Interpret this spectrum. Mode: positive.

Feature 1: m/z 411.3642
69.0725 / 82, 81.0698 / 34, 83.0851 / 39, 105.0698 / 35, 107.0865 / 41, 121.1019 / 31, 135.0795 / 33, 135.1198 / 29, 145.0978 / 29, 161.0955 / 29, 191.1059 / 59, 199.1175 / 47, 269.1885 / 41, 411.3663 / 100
Ion formula probably C29H47O+. This scan alone may not settle the call. Retention time: 9.3 min.

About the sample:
Source given for the study: unidentified soil organisms
MS platform: TripleTOF 5600
Material: soil
Method: positive mode, TripleTOF 5600
Data set: Nitrogen deposition soil samples
Tags: untargeted soil metabolomics
